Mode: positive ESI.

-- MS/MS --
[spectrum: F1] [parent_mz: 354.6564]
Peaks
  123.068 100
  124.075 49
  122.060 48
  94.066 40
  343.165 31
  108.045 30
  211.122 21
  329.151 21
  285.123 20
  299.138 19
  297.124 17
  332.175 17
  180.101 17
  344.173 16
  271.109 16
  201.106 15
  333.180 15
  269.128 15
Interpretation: By mass alone: 124.075 C7H10NO+, 122.060 C7H8NO+, 108.045 C6H6NO+. Eluted at 268 s.

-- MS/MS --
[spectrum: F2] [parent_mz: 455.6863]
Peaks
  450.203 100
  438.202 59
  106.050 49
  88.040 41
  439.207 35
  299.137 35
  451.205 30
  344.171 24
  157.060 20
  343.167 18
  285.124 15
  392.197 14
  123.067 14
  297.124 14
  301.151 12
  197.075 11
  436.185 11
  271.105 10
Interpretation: By mass alone: 123.067 C5H7N4+, 106.050 C3H8NO3+. Eluted at 255 s.

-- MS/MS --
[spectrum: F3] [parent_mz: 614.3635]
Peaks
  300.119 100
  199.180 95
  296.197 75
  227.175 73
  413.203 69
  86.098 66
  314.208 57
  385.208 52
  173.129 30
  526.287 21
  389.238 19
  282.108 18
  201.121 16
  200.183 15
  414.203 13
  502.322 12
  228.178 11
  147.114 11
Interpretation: By mass alone: 173.129 C8H17N2O2+. Eluted at 256 s.

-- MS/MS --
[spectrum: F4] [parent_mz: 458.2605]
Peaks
  187.107 100 C8H15N2O3+
  274.139 18 C11H20N3O5+ (C9H16N2O2 lost)
  185.128 16 C9H17N2O2+
  157.133 15 C8H17N2O+
  185.092 14 C8H13N2O3+
  157.096 13
  188.110 13
  86.098 7
  167.081 5 C8H11N2O2+
  139.087 4 C7H11N2O+
  256.129 4 C11H18N3O4+
  159.077 3
Interpretation: Tentatively CC(C)CC(NC(=O)C(C)NC(=O)C1CCCN1C(=O)C(N)CO)C(=O)NC(C)C(=O)O or a related isomer (C20H35N5O7, [M+H]+). Eluted at 204 s.

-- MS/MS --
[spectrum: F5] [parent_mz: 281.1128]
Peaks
  120.082 100 C8H10N+ (C5H7NO5 lost)
  149.023 28 C8H5O3+ (C5H12N2O2 lost)
  175.085 14
  91.055 11 C7H7+ (C6H10N2O5 lost)
  121.084 10
  166.087 10 C9H12NO2+ (C4H5NO3 lost)
  88.041 9
  103.055 9 C8H7+ (C5H10N2O5 lost)
  200.072 8
  172.076 7 C11H10NO+ (C2H7NO4 lost)
  131.047 6
  107.050 5
  130.063 5
Interpretation: C13H17N2O5+; most likely C13H16N2O5 as [M+H]+. No structure assigned. This scan alone may not settle the call. Eluted at 199 s.
Ranked candidates for C13H16N2O5 [M+H]+: beta-aspartyl-phenylalanine, NC(CC(=O)NC(Cc1ccccc1)C(=O)O)C(=O)O: 0.48; Asp-Phe, NC(CC(=O)O)C(=O)NC(Cc1ccccc1)C(=O)O: 0.05; something else: 0.47

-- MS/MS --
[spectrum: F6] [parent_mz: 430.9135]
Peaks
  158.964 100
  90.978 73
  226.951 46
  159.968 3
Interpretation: Reads as salt cluster ion (C6H6O12Na7+). Eluted at 35 s.

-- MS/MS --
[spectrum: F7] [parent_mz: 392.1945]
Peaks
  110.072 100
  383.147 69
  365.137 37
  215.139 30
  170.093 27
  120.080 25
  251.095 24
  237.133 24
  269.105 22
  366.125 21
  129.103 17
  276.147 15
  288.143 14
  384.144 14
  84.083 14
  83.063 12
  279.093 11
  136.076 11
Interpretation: By mass alone: 170.093 C7H12N3O2+, 136.076 C8H10NO+, 120.080 C8H10N+. Possible markers: 120.080 (phenylalanine immonium). Eluted at 230 s.

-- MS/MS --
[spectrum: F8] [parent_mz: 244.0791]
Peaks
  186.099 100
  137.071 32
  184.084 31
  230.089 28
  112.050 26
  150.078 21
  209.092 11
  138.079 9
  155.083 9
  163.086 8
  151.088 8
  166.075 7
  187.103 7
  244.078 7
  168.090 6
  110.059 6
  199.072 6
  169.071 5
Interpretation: By mass alone: 137.071 C7H9N2O+, 112.050 C4H6N3O+. Eluted at 43 s.

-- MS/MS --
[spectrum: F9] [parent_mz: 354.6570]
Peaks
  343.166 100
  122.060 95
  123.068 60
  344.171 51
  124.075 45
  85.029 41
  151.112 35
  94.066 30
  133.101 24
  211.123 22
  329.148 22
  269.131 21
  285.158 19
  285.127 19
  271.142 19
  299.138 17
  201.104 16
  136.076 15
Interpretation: By mass alone: 151.112 C10H15O+, 133.101 C10H13+, 122.060 C7H8NO+. Eluted at 255 s.

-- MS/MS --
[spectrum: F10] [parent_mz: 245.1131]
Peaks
  186.100 100
  245.112 48 C10H17N2O5+ precursor
  230.090 37 C9H14N2O5+•
  137.070 33 C7H9N2O+ (C3H8O4 lost)
  184.083 25 C8H12N2O3+•
  112.050 23
  150.080 14
  209.092 14 C10H13N2O3+ (2 H2O lost)
  151.086 13 C8H11N2O+ (C2H6O4 lost)
  155.084 12
  163.087 12 C9H11N2O+ (CH6O4 lost)
  153.065 11 C7H9N2O2+ (C3H8O3 lost)
  199.109 9
  136.063 9
  169.071 9
  197.090 9
  138.077 8 C4H12NO4+ (C6H5NO lost)
  185.093 8 C8H13N2O3+ (*NC1=C(OC)C(=N)CC(O)(CO)C1)
Interpretation: Likely Palythine, COC1=C(NCC(=O)O)CC(O)(CO)CC1=N (C10H16N2O5, [M+H]+). Eluted at 49 s.
Ranked candidates for C10H16N2O5 [M+H]+: Palythine, COC1=C(NCC(=O)O)CC(O)(CO)CC1=N: 0.81; something else: 0.19

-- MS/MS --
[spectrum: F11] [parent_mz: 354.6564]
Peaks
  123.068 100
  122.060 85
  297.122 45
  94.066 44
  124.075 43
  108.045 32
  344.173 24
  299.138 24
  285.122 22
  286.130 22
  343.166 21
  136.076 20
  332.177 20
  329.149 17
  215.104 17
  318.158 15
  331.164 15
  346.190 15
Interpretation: By mass alone: 136.076 C8H10NO+, 124.075 C7H10NO+, 122.060 C7H8NO+. Possible markers: 136.076 (tyrosine immonium). Eluted at 264 s.

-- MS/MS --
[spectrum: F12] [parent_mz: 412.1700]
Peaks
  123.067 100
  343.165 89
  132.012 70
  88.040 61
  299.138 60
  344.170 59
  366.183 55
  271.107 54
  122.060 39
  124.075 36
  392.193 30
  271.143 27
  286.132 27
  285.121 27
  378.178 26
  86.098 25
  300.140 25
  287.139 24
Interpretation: By mass alone: 122.060 C7H8NO+. Eluted at 258 s.

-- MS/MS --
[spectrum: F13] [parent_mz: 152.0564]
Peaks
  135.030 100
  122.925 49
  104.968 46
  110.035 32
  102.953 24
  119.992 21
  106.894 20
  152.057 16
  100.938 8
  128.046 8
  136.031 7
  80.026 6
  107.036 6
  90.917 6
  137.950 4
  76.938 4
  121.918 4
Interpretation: The ion is C5H6N5O+. Much of the strong signal is not assigned to this ion. Eluted at 75 s.

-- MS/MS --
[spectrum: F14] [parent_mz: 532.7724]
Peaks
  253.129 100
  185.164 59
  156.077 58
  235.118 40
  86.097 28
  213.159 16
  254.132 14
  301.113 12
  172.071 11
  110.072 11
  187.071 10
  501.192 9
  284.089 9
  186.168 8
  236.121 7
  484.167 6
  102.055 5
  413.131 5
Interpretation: By mass alone: 172.071 C6H10N3O3+, 156.077 C6H10N3O2+, 102.055 C4H8NO2+. Eluted at 212 s.

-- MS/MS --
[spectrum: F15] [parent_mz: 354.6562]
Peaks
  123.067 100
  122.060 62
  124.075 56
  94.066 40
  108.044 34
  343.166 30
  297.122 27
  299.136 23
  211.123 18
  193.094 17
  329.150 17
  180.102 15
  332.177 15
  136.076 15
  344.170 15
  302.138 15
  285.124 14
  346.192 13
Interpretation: By mass alone: 136.076 C8H10NO+, 122.060 C7H8NO+, 108.044 C6H6NO+. Possible markers: 136.076 (tyrosine immonium). Eluted at 258 s.

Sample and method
Sample origin: Kyphosus sandwicensis
MS platform: maXis
Preparation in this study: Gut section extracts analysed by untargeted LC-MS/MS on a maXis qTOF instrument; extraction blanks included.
Material: gut (foregut or midgut)
Treatment: mixed Sargassum and Gracilaria diet
Setting: farmed
Dataset: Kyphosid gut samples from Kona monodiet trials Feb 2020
Keywords: fish, seaweed, digestion, metabolomics
